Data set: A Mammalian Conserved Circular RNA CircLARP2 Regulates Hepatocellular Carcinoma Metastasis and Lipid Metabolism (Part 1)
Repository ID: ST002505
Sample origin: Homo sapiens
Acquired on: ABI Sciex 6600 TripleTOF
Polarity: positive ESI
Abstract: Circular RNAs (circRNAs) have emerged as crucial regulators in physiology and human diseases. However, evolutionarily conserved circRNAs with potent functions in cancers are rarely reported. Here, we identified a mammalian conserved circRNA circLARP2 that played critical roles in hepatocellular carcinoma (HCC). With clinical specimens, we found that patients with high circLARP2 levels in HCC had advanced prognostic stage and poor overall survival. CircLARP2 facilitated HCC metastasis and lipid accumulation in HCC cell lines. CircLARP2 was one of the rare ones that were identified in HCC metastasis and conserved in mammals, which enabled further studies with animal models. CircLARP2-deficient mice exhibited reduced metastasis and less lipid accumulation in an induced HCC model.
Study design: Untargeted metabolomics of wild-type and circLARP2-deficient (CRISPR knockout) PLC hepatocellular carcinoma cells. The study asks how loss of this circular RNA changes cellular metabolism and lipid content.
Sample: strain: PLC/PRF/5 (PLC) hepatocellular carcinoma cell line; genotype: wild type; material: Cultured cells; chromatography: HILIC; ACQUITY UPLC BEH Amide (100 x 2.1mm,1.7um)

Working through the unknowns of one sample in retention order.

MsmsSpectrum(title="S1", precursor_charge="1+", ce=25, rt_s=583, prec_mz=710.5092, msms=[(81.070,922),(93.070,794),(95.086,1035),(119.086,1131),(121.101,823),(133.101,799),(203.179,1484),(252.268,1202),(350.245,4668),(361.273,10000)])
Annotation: The ion is C40H73NO7P+.

MsmsSpectrum(title="S2", precursor_charge="1+", ce=25, rt_s=583, prec_mz=1632.1741, msms=[(86.097,435,"C5H12N+"),(184.073,10000,"C5H15NO4P+"),(816.588,1760)])
Annotation: Tentatively the lipid PC O-40:8 (C48H82NO7P, [2M+H]+). Another ion of the same compound would help confirm this.

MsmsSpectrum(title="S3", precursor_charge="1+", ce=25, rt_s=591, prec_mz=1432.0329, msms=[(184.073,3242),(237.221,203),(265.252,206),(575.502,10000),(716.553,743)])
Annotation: The ion is C78H149N2O16P2+. Another ion of the same compound would help confirm this. Some main peaks are unassigned, so the spectrum may be mixed.

MsmsSpectrum(title="S4", precursor_charge="1+", ce=25, rt_s=592, prec_mz=651.5329, msms=[(81.070,1902,"C6H9+"),(83.086,1122,"C6H11+"),(91.055,1238,"C7H7+"),(93.070,1244,"C7H9+"),(95.086,2244,"C7H11+"),(97.101,927,"C7H13+"),(109.101,1224,"C8H13+"),(121.101,1136,"C9H13+"),(131.085,1171,"C10H11+"),(651.533,10000,"C43H71O4+ precursor")])
Annotation: Tentative composition C43H71O4+.

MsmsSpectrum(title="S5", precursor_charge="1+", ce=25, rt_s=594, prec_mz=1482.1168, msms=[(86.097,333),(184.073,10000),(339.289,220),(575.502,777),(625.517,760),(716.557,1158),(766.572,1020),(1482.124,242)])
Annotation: Tentative composition C82H160N2NaO14P2+.

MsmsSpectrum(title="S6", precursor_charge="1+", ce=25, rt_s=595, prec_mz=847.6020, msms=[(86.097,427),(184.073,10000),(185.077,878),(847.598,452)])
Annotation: Tentative composition C49H85NO8P+.

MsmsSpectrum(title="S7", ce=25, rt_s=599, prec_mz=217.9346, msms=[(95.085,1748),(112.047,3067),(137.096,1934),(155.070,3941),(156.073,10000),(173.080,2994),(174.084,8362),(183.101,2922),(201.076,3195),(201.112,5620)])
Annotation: No confident match or formula.

MsmsSpectrum(title="S8", precursor_charge="1+", ce=25, rt_s=607, prec_mz=1522.0600, msms=[(86.097,420,"C5H12N+"),(184.073,10000),(185.077,907),(186.077,288),(364.260,807),(385.273,4519),(390.276,939),(718.572,308),(773.589,381),(774.584,290)])
Annotation: Probably PE O-38:6, C43H76NO7P, as [2M+Na]+. Another ion of the same compound would help confirm this.
